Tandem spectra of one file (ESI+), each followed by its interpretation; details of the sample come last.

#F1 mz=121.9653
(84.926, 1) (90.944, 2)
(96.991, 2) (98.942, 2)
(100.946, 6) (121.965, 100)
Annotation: Reads as inorganic or metal-containing ion. A better scan would help confirm this. (p = 0.68). Retention time: 426 s.

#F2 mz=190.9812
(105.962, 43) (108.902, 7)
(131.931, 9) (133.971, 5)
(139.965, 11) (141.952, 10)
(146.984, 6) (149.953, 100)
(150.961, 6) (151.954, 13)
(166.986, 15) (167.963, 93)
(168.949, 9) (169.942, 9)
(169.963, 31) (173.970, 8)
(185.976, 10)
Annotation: Reads as inorganic or metal-containing ion. A better scan would help confirm this. (p = 0.72). Retention time: 433 s.

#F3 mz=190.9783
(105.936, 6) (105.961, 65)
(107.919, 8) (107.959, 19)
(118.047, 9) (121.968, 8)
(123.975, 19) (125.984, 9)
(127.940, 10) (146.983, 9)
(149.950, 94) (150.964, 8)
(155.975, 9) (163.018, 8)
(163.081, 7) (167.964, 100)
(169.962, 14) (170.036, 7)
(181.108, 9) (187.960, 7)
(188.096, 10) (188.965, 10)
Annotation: Reads as inorganic or metal-containing ion. (p = 0.80). Retention time: 434 s.

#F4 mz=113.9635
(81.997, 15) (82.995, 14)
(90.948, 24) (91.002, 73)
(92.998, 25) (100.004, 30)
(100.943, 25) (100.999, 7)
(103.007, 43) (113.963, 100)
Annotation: Reads as inorganic or metal-containing ion. A better scan would help confirm this. (p = 0.77). Retention time: 455 s.

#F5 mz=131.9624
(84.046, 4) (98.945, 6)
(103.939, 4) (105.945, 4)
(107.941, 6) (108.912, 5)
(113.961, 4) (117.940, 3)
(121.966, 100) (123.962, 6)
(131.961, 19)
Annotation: Reads as inorganic or metal-containing ion. A better scan would help confirm this. (p = 0.75). Retention time: 459 s.

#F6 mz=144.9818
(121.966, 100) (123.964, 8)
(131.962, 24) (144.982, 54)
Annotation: Reads as inorganic or metal-containing ion. (p = 0.80). Retention time: 462 s.

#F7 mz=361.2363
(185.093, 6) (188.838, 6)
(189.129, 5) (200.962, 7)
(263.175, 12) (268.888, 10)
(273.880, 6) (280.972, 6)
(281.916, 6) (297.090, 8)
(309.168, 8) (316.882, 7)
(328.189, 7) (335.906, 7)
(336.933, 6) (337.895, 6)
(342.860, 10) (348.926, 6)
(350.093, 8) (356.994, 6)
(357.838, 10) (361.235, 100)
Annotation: Tentative composition C20H34NaO4+. A better scan would help confirm this. Retention time: 470 s.

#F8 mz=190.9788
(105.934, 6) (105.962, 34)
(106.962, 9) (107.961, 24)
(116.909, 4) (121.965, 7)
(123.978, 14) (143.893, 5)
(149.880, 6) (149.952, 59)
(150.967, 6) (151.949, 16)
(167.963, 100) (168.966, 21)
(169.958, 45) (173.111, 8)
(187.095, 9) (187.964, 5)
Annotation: Reads as inorganic or metal-containing ion. (p = 0.80). Retention time: 476 s.

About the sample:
Organism: Citrus sinensis
Acquired on: maXis 4G
Strain: Valencia orange
Extract: ethanol
Material: leaf
Data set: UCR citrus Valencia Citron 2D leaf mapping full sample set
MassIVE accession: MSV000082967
